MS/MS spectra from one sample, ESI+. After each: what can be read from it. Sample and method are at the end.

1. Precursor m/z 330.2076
169.1035 999 C10H17S+
284.1922 702
229.1243 519 C12H21O2S+
270.1871 341 C15H28NOS+ (C2H4O2 lost)
57.0698 257 C4H9+
246.1506 243 C12H24NO2S+ (C5H8O lost)
266.1817 238
210.1921 207
186.1301 179 C10H20NS+
263.1993 148 C17H27O2+ (H5NOS lost)
111.0435 132 C6H7O2+
238.1873 121
135.1159 111 C10H15+
102.0908 110 C5H12NO+
283.1884 90
95.0849 74 C7H11+
127.0570 65 C7H11S+
209.1885 63 C14H25O+
109.1006 62 C8H13+
281.2098 62 C17H29O3+ (H3NS lost)
235.2046 53 C16H27O+ (CH5NO2S lost)
112.0466 53
215.1090 53 C11H19O2S+
330.2090 51 C17H32NO3S+ (precursor)
93.0691 50 C7H9+
81.0692 50 C6H9+
107.0851 48 C8H11+
248.1699 48
C17H32NO3S+; most likely C17H31NO3S as [M+H]+. No structure assigned. Class: Carboxylic acids and derivatives. This scan alone may not settle the call. Observed at 606 s.

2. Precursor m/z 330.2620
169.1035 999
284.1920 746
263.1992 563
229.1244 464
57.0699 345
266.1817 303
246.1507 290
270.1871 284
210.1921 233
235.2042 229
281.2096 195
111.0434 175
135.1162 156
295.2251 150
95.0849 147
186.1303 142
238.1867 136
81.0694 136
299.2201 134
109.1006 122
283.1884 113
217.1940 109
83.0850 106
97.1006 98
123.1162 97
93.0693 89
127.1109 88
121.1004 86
C18H36NO4+; most likely C18H32O4 as [M+NH4]+. No structure assigned. Some main peaks are unassigned, so the spectrum may be mixed. Observed at 606 s.

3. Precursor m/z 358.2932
309.2402 999 C19H33O3+ (CH7NO lost)
277.1785 847
95.0850 658 C7H11+
109.1006 619 C8H13+
81.0695 571 C6H9+
263.2358 543 C18H31O+ (C2H9NO3 lost)
245.2252 416 C18H29+
149.1319 408 C11H17+
291.2304 371 C19H31O2+ (CH9NO2 lost)
123.1162 366 C9H15+
121.1005 339 C9H13+
135.1161 332 C10H15+
137.0591 294 C8H9O2+
107.0850 267 C8H11+
69.0696 260 C5H9+
137.1316 247 C10H17+
83.0850 235 C6H11+
163.1474 228 C12H19+
85.0644 217 C5H9O+
193.1217 216 C12H17O2+
125.0954 212 C8H13O+
57.0699 212 C4H9+
67.0539 199 C5H7+
249.1836 197
93.0695 183 C7H9+
291.1943 169
133.1006 167 C10H13+
111.0798 160 C7H11O+
C20H40NO4+; most likely C20H36O4 as [M+NH4]+. No structure assigned. Observed at 610 s.

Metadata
Listed for the study as a whole: environmental samples, Synechococcus
Acquired on: Q Exactive Plus
Preparation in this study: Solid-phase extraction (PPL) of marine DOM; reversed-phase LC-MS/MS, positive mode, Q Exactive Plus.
Method: positive mode MS2, Q Exactive Plus
Material: marine dissolved organic matter
Title: DOM Inter-Laboratory-LCMS-2021-Lab030
Accession: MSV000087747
